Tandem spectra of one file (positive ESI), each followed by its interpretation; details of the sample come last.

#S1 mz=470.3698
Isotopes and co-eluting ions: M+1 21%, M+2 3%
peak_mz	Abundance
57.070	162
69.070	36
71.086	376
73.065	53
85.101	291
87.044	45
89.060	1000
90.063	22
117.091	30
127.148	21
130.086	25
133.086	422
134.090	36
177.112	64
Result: [M+NH4]+ of C23H48O8; a weak lead is CCCCCCCCCOCCOCCOCCOCCOCCOCCOCCO or something close to it. Class: Organooxygen compounds. Retention 844 s. Energy setting: 35.
Structure candidates for C23H48O8 [M+NH4]+, most likely first: 41% CCCCCCCCCOCCOCCOCCOCCOCCOCCOCCO; 3% CCC(C)CCCCCOCCOCCOCCOCCOCCOCCOCCO (in silico); 3% CC(C)CCCCCCOCCOCCOCCOCCOCCOCCOCCO (in silico); 53% other
Peaks: 177.112: C8H17O4+; 133.086: C6H13O3+; 89.060: C4H9O2+; 87.044: C4H7O2+; 85.101: C6H13+; 73.065: C4H9O+; 71.086: C5H11+; 57.070: C4H9+

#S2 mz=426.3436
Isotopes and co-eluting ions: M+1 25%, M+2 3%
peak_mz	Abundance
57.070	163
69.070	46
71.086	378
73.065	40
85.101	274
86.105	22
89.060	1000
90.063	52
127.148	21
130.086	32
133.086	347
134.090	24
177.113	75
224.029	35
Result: [M+NH4]+ of C21H44O7; a weak lead is CCCCCCCCCOCCOCCOCCOCCOCCOCCO or something close to it. Class: Organooxygen compounds. Retention 844 s. Energy setting: 35.
Structure candidates for C21H44O7 [M+NH4]+, most likely first: 37% CCCCCCCCCOCCOCCOCCOCCOCCOCCO; 4% CC(C)CCCCCCOCCOCCOCCOCCOCCOCCO (in silico); 59% other
Peaks: 177.113: C8H17O4+; 133.086: C6H13O3+; 89.060: C4H9O2+; 85.101: C6H13+; 71.086: C5H11+; 69.070: C5H9+; 57.070: C4H9+

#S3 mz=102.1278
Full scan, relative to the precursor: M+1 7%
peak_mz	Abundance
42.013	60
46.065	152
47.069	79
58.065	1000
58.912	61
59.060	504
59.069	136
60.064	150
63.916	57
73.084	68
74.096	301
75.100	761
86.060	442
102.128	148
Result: Likely Triethylamine, CCN(CC)CC (C6H15N, [M+H]+). Some main peaks are unassigned, so the spectrum may be mixed. Retention 844 s. Energy setting: 35.

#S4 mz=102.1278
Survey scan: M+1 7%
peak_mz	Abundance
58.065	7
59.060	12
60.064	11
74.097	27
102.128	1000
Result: C6H16N+; most likely C6H15N as [M+H]+. No structure assigned. Class: Organonitrogen compounds. Retention 844 s. Energy setting: 35.
Structure candidates for C6H15N [M+H]+, most likely first: 49% Triethylamine, CCN(CC)CC; 14% hexylamine, CCCCCCN; 37% other
Peaks: 102.128: precursor; 74.097: C4H12N+; 58.065: C3H8N+

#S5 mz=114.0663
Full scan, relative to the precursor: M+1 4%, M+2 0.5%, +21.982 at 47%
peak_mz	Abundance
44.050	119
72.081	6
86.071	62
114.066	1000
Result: C4H8N3O+; most likely C4H7N3O as [M+H]+. No structure assigned. Retention 845 s. Energy setting: 35.
Structure candidates for C4H7N3O [M+H]+, most likely first: 33% Creatinine, CN1CC(=O)NC1=N; 67% other
Peaks: 114.066: precursor; 86.071: C3H8N3+; 44.050: C2H6N+

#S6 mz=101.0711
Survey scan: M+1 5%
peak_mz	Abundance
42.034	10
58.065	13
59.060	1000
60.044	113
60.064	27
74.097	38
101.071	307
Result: C4H9N2O+; most likely C4H8N2O as [M+H]+. No structure assigned. Class: Carboxylic acids and derivatives. Retention 845 s. Energy setting: 35.
Structure candidates for C4H8N2O [M+H]+, most likely first: 20% N-(1-aminoethylidene)acetamide, CC(=O)N=C(C)N; 5% N-(methyliminomethyl)acetamide, CN=CNC(C)=O; 75% other
Peaks: 101.071: precursor; 60.044: C2H6NO+; 59.060: C2H7N2+

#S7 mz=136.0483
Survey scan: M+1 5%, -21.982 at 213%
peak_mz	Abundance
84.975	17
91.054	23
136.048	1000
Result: Ion formula C4H7N3NaO+; adduct and structure open. This ion alone may not settle the call. Retention 845 s. Energy setting: 35.

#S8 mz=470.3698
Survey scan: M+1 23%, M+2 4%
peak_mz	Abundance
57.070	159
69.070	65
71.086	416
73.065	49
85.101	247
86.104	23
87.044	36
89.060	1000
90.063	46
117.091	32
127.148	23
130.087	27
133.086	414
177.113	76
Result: [M+NH4]+ of C23H48O8; a weak lead is CCCCCCCCCOCCOCCOCCOCCOCCOCCOCCO or something close to it. Retention 845 s. Energy setting: 35.
Structure candidates for C23H48O8 [M+NH4]+, most likely first: 41% CCCCCCCCCOCCOCCOCCOCCOCCOCCOCCO; 3% CCC(C)CCCCCOCCOCCOCCOCCOCCOCCOCCO (in silico); 3% CC(C)CCCCCCOCCOCCOCCOCCOCCOCCOCCO (in silico); 53% other
Peaks: 177.113: C8H17O4+; 133.086: C6H13O3+; 89.060: C4H9O2+; 85.101: C6H13+; 73.065: C4H9O+; 71.086: C5H11+; 69.070: C5H9+; 57.070: C4H9+

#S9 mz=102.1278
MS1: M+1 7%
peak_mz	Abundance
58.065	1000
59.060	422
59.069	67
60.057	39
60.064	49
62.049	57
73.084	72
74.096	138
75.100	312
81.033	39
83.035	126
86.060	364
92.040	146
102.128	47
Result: Likely Triethylamine, CCN(CC)CC (C6H15N, [M+H]+). Some main peaks are unassigned, so the spectrum may be mixed. Retention 845 s. Energy setting: 35.

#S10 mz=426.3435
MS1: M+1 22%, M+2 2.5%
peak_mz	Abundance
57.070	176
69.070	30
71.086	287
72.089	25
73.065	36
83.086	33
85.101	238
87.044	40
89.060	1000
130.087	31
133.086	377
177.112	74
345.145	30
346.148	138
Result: [M+NH4]+ of C21H44O7; a weak lead is CCCCCCCCCOCCOCCOCCOCCOCCOCCO or something close to it. Class: Organooxygen compounds. Retention 845 s. Energy setting: 35.
Structure candidates for C21H44O7 [M+NH4]+, most likely first: 37% CCCCCCCCCOCCOCCOCCOCCOCCOCCO; 4% CC(C)CCCCCCOCCOCCOCCOCCOCCOCCO (in silico); 59% other
Peaks: 177.112: C8H17O4+; 133.086: C6H13O3+; 89.060: C4H9O2+; 87.044: C4H7O2+; 85.101: C6H13+; 71.086: C5H11+; 57.070: C4H9+

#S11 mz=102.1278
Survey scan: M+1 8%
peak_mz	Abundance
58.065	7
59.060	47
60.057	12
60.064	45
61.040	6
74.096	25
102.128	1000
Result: Ion formula C6H16N+; adduct and structure open. Retention 845 s. Energy setting: 35.

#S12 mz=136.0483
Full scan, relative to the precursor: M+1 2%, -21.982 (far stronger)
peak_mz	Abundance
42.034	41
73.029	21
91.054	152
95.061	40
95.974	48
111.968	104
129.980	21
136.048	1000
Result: Ion formula C4H7N3NaO+; adduct and structure open. This ion alone may not settle the call. Retention 846 s. Energy setting: 35.

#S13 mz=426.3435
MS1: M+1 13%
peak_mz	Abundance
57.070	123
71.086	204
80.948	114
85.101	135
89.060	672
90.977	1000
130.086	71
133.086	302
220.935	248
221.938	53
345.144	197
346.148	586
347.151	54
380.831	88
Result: Ion formula C21H48NO7+; adduct and structure open. This scan alone may not settle the call. Some main peaks are unassigned, so the spectrum may be mixed. Retention 846 s. Energy setting: 35.

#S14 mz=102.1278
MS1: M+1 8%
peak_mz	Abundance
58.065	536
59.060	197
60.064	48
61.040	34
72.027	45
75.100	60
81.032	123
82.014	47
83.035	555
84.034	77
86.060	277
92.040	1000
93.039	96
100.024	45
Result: C6H16N+; most likely C6H15N as [M+H]+. No structure assigned. Some main peaks are unassigned, so the spectrum may be mixed. Retention 846 s. Energy setting: 35.

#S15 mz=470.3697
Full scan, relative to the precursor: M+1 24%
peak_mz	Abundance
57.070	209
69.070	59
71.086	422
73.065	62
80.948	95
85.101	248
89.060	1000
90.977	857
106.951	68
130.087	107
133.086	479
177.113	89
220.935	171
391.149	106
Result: [M+NH4]+ of C23H48O8; a weak lead is CCCCCCCCCOCCOCCOCCOCCOCCOCCOCCO or something close to it. Retention 846 s. Energy setting: 35.
Structure candidates for C23H48O8 [M+NH4]+, most likely first: 41% CCCCCCCCCOCCOCCOCCOCCOCCOCCOCCO; 3% CCC(C)CCCCCOCCOCCOCCOCCOCCOCCOCCO (in silico); 3% CC(C)CCCCCCOCCOCCOCCOCCOCCOCCOCCO (in silico); 53% other
Peaks: 177.113: C8H17O4+; 133.086: C6H13O3+; 89.060: C4H9O2+; 85.101: C6H13+; 73.065: C4H9O+; 71.086: C5H11+; 69.070: C5H9+; 57.070: C4H9+

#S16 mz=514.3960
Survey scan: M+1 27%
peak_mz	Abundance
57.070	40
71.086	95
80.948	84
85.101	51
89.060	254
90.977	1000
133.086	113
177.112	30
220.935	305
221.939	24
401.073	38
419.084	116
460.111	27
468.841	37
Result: Ion formula C25H56NO9+; adduct and structure open. This scan alone may not settle the call. Some main peaks are unassigned, so the spectrum may be mixed. Retention 846 s. Energy setting: 35.

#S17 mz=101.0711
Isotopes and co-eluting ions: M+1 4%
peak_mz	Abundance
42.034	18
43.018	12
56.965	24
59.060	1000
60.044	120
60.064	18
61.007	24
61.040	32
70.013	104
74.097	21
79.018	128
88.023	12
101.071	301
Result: C4H9N2O+; most likely C4H8N2O as [M+H]+. No structure assigned. Retention 847 s. Energy setting: 35.
Structure candidates for C4H8N2O [M+H]+, most likely first: 19% N-(1-aminoethenyl)acetamide, C=C(N)NC(C)=O; 7% N-(methyliminomethyl)acetamide, CN=CNC(C)=O; 74% other
Peaks: 101.071: precursor; 60.044: C2H6NO+; 59.060: C2H7N2+

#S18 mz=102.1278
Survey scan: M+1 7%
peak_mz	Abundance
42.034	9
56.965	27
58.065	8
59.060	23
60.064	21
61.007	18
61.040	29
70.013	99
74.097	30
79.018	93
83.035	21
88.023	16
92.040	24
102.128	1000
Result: Ion formula probably C6H16N+. Retention 847 s. Energy setting: 35.

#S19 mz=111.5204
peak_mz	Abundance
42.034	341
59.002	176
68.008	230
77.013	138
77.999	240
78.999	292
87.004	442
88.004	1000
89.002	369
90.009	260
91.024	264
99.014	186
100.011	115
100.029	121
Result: No confident match or formula. The spectrum may be mixed. Retention 847 s. Energy setting: 35.

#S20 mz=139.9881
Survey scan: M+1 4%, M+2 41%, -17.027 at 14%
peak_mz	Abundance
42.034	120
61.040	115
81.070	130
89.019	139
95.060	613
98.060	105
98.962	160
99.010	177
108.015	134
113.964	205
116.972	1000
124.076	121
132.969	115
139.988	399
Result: Unknown. Retention 848 s. Energy setting: 35.

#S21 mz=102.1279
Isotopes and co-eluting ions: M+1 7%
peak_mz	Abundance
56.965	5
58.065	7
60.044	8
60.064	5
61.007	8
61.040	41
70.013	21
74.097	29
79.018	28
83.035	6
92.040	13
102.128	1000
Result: Ion formula probably C6H16N+. Retention 848 s. Energy setting: 35.

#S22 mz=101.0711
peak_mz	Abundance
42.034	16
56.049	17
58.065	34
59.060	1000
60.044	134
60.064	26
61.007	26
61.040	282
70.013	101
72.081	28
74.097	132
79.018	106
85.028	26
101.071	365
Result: C4H9N2O+; most likely C4H8N2O as [M+H]+. No structure assigned. The spectrum may be mixed. Retention 848 s. Energy setting: 35.
Structure candidates for C4H8N2O [M+H]+, most likely first: 19% N-(1-aminoethenyl)acetamide, C=C(N)NC(C)=O; 7% N-(methyliminomethyl)acetamide, CN=CNC(C)=O; 74% other
Peaks: 101.071: precursor; 60.044: C2H6NO+; 59.060: C2H7N2+

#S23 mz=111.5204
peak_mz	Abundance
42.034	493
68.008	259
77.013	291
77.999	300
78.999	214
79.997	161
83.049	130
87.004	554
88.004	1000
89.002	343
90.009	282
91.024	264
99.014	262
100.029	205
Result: No confident match or formula. The spectrum may be mixed. Retention 848 s. Energy setting: 35.

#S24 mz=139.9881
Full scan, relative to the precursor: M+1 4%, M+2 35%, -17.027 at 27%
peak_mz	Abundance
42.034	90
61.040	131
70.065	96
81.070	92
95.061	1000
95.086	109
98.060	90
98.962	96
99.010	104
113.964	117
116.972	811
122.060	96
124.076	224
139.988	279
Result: Not annotated. Retention 849 s. Energy setting: 35.

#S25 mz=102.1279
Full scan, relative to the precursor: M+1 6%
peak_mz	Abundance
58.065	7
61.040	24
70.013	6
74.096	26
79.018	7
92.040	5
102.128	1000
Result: [M+H]+ of C6H15N; best candidate, uncertain: Triethylamine, CCN(CC)CC. Retention 849 s. Energy setting: 35.

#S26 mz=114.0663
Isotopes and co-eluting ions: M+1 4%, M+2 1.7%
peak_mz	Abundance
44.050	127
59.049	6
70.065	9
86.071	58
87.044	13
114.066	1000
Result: C4H8N3O+; most likely C4H7N3O as [M+H]+. No structure assigned. Retention 849 s. Energy setting: 35.
Structure candidates for C4H7N3O [M+H]+, most likely first: 34% Creatinine, CN1CC(=O)NC1=N; 66% other
Peaks: 114.066: precursor; 86.071: C3H8N3+; 59.049: C3H7O+; 44.050: C2H6N+

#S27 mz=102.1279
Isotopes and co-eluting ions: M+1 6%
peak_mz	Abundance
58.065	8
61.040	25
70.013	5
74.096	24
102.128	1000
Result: C6H16N+; most likely C6H15N as [M+H]+. No structure assigned. Class: Organonitrogen compounds. Retention 849 s. Energy setting: 35.
Structure candidates for C6H15N [M+H]+, most likely first: 41% Triethylamine, CCN(CC)CC; 13% hexylamine, CCCCCCN; 4% 1,3-Dimethylbutylamine, CC(C)CC(C)N; 42% other
Peaks: 102.128: precursor; 74.096: C4H12N+; 58.065: C3H8N+

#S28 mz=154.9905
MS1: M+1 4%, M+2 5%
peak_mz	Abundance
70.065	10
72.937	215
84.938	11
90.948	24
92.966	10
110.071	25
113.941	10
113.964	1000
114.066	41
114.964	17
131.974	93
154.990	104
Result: Likely inorganic or metal-containing ion. Retention 850 s. Energy setting: 35.

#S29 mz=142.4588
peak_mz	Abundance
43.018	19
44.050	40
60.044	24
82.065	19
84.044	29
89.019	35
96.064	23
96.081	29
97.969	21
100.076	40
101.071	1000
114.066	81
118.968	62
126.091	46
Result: Not annotated. Retention 850 s. Energy setting: 35.

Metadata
Instrument: Thermo Orbitrap Exploris 480
Run type: pooled QC
Sample: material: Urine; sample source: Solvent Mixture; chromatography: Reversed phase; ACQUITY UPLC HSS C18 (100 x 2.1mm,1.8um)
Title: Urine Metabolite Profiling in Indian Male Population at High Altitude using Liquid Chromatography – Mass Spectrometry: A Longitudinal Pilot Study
